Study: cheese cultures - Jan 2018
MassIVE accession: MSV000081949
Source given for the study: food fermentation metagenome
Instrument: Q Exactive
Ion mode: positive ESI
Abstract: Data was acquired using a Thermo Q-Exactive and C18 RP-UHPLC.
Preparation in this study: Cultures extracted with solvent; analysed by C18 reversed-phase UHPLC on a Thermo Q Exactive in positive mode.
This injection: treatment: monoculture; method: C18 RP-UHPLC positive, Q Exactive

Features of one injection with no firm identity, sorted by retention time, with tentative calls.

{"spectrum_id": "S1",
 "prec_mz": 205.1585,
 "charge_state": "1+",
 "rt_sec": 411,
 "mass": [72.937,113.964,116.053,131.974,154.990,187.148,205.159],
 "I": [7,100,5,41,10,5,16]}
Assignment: The ion is C14H21O+. Much of the strong signal is not assigned to this ion.

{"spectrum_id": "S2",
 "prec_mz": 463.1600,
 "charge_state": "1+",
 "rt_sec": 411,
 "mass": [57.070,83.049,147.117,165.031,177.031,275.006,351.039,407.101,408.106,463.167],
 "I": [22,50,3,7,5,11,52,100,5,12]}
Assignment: Fragments with one fitting formula: 83.049 C5H7O+, 57.070 C4H9+.

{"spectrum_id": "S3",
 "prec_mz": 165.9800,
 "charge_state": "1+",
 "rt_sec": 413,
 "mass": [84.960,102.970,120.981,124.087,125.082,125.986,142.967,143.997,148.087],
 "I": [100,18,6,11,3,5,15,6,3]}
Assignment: Reads as inorganic or metal-containing ion.

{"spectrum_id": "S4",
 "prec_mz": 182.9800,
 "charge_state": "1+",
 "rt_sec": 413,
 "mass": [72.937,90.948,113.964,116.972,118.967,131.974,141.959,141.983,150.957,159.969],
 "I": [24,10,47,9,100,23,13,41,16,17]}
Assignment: Reads as inorganic or metal-containing ion.

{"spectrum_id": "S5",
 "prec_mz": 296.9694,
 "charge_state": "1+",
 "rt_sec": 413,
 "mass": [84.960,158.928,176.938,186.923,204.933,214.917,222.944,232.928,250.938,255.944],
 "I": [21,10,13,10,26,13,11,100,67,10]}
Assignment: Reads as inorganic or metal-containing ion.

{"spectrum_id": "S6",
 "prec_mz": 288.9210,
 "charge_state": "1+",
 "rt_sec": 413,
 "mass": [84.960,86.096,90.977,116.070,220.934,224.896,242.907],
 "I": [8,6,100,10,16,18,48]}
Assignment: Fragments with one fitting formula: 86.096 C5H12N+.

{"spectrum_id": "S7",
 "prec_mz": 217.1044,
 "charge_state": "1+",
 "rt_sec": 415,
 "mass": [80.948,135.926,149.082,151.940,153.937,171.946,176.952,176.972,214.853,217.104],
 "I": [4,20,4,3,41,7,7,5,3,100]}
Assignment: Reads as inorganic or metal-containing ion.

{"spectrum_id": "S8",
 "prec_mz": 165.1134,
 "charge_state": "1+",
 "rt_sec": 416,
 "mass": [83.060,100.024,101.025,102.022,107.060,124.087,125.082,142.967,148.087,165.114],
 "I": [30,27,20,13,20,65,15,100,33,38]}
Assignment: The ion is C8H13N4+.

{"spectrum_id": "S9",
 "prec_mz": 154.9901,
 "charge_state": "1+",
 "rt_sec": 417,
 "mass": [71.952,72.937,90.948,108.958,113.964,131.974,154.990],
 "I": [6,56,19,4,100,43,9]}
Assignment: Reads as inorganic or metal-containing ion.

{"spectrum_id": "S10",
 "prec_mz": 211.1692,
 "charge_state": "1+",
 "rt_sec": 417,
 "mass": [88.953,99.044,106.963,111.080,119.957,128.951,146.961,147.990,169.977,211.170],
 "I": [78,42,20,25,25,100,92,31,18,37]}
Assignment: C13H23O2+; most likely C13H22O2 as [M+H]+. No structure assigned. Much of the strong signal is not assigned to this ion.

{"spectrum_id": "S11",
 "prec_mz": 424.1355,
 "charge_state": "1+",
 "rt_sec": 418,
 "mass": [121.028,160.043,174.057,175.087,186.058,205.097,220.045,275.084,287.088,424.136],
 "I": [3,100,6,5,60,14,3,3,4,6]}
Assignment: C19H26N3O4S2+; most likely C19H25N3O4S2 as [M+H]+. No structure assigned. Likely class: Carboxylic acids and derivatives.
Peaks:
  m/z 424.136 C19H26N3O4S2+ precursor
  m/z 205.097 C11H13N2O2+
  m/z 186.058 C8H12NO2S+
  m/z 175.087 C10H11N2O+
  m/z 160.043 C6H10NO2S+

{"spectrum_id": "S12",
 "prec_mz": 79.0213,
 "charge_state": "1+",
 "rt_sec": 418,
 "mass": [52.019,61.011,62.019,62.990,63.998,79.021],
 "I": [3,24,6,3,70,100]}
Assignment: [M+H]+ of C2H6OS, probably Dimethyl sulfoxide, C[S+](C)[O-]. This scan alone may not settle the call.
Structure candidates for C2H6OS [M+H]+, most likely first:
  Dimethyl sulfoxide, C[S+](C)[O-]: 84%
  something else: 16%
Peaks:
  m/z 79.021 C2H7OS+ precursor
  m/z 62.990 CH3OS+ (loss of CH4)
  m/z 61.011 C2H5S+ (loss of H2O)

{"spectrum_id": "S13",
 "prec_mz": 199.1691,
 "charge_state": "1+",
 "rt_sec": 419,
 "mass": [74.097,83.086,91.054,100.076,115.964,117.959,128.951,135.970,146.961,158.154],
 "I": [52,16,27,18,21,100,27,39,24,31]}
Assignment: C12H23O2+; most likely C12H22O2 as [M+H]+. No structure assigned. Much of the strong signal is not assigned to this ion.

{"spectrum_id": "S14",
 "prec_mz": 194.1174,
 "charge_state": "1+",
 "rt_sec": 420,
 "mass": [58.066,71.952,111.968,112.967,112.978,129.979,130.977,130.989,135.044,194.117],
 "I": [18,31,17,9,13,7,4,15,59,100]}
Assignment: C11H16NO2+; most likely C11H16NO2 as [M]+. No structure assigned.

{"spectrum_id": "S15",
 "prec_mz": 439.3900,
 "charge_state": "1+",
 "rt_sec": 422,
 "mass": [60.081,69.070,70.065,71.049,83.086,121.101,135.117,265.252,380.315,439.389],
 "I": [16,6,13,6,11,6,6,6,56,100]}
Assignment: Mass differences fit C3H9N to 380.315. Ranked ion formulas (unconfirmed): C26H51N2O3+, score 0.81. The first would be C26H50N2O3 as [M+H]+. Under C26H51N2O3+: fragment formulas: 380.315 C23H42NO3+, 265.252 C18H33O+, 135.117 C10H15+, 121.101 C9H13+, 83.086 C6H11+, 71.049 C4H7O+, 70.065 C4H8N+, 69.070 C5H9+, 60.081 C3H10N+.

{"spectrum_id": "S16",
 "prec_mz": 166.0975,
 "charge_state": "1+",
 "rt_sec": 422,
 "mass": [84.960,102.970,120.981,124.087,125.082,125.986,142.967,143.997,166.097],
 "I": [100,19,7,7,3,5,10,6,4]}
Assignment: Ion formula probably C8H12N3O+. Another ion of the same compound would help confirm this. Much of the strong signal is not assigned to this ion.

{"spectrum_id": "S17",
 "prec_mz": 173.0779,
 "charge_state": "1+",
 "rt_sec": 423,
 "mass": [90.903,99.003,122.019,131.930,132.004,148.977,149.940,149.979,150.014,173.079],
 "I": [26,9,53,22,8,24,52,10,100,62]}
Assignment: Ion formula probably C6H14NaO4+. This spectrum alone may not be enough to confirm it. Much of the strong signal is not assigned to this ion.

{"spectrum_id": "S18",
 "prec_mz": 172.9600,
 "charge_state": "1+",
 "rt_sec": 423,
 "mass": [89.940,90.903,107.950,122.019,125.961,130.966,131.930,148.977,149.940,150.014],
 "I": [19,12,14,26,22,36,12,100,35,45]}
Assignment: Reads as inorganic or metal-containing ion.

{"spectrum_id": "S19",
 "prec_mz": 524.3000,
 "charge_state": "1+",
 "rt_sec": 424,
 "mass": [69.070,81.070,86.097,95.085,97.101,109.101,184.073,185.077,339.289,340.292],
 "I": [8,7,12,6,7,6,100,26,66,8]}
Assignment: C24H47NO9P+; most likely C24H46NO9P as [M+H]+. No structure assigned. Likely class: Glycerophospholipids.
Peaks:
  m/z 339.289 C21H39O3+ (loss of C3H8NO6P)
  m/z 184.073 C5H15NO4P+
  m/z 109.101 C8H13+
  m/z 97.101 C7H13+
  m/z 95.085 C7H11+
  m/z 86.097 C5H12N+
  m/z 81.070 C6H9+
  m/z 69.070 C5H9+

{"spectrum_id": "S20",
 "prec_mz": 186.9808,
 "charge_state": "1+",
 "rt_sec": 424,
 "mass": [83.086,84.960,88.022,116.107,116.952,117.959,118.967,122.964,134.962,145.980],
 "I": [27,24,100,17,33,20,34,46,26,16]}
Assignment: Reads as inorganic or metal-containing ion.

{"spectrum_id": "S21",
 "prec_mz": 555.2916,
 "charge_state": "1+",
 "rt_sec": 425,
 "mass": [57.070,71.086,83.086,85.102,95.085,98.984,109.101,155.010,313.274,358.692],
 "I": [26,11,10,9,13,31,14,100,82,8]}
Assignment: Tentatively the lipid LPI 16:0 (C25H49O12P, [M+H-H2O]+).
Peaks:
  m/z 313.274 C19H37O3+
  m/z 155.010 C3H8O5P+
  m/z 109.101 C8H13+
  m/z 98.984 H4O4P+
  m/z 95.085 C7H11+
  m/z 85.102 C6H13+
  m/z 83.086 C6H11+
  m/z 71.086 C5H11+
  m/z 57.070 C4H9+

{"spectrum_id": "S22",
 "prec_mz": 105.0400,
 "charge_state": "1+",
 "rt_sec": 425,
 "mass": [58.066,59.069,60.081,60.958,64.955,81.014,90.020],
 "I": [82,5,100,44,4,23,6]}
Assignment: No annotation.

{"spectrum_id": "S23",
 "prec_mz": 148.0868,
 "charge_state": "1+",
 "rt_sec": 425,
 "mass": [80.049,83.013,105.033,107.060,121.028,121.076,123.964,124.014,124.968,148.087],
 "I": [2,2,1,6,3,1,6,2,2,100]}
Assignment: The ion is C8H10N3+.

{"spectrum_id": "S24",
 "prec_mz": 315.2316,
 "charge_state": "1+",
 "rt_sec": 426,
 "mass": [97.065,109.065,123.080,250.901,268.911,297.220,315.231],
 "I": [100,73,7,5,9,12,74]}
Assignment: [M+H]+ of C21H30O2, probably progesterone, CC(=O)C1CCC2C3CCC4=CC(=O)CCC4(C)C3CCC12C. Likely class: Steroids and steroid derivatives.
Structure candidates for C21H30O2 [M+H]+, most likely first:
  progesterone, CC(=O)C1CCC2C3CCC4=CC(=O)CCC4(C)C3CCC12C: 86%
  something else: 14%
Peaks:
  m/z 315.231 C21H31O2+ precursor
  m/z 297.220 C21H29O+ (loss of H2O)
  m/z 123.080 C8H11O+ (loss of C13H20O)
  m/z 109.065 C7H9O+
  m/z 97.065 C6H9O+

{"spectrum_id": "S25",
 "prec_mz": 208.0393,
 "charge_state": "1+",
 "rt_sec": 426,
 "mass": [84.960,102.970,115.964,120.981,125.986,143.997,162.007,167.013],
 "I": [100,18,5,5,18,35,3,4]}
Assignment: Likely calcium adduct ion: CaC7H10N3O2+.

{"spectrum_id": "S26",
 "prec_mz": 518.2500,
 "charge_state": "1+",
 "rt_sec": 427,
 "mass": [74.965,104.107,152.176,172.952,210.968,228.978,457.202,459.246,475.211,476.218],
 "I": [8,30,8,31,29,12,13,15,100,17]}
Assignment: Fragments with one fitting formula: 104.107 C5H14NO+.

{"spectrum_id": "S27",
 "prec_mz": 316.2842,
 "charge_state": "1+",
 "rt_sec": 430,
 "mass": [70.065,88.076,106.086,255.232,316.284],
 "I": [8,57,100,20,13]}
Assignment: Likely N,N-bis(2-hydroxyethyl)tetradecanamide, CCCCCCCCCCCCCC(=O)N(CCO)CCO or a close isomer (C18H37NO3, [M+H]+). Likely class: Fatty Acyls.
Structure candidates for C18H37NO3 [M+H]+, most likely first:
  N,N-bis(2-hydroxyethyl)tetradecanamide, CCCCCCCCCCCCCC(=O)N(CCO)CCO: 73%
  something else: 27%
Peaks:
  m/z 316.284 C18H38NO3+ precursor
  m/z 255.232 C16H31O2+ (loss of C2H7NO)
  m/z 106.086 C4H12NO2+
  m/z 88.076 C4H10NO+
  m/z 70.065 C4H8N+

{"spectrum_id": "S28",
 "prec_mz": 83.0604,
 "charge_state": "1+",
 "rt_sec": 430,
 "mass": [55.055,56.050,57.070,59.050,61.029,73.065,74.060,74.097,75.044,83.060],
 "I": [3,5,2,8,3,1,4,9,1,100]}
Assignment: Ion formula probably C4H7N2+.

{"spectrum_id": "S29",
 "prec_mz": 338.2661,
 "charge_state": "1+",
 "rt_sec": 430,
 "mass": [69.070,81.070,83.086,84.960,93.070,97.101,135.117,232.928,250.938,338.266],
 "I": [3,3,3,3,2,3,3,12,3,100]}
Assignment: The ion is C18H37NNaO3+. Another ion of the same compound would help confirm this.

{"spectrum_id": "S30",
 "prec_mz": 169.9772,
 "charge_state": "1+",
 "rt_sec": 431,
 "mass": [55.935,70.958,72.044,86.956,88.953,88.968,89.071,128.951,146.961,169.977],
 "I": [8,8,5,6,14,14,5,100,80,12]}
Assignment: Reads as inorganic or metal-containing ion.
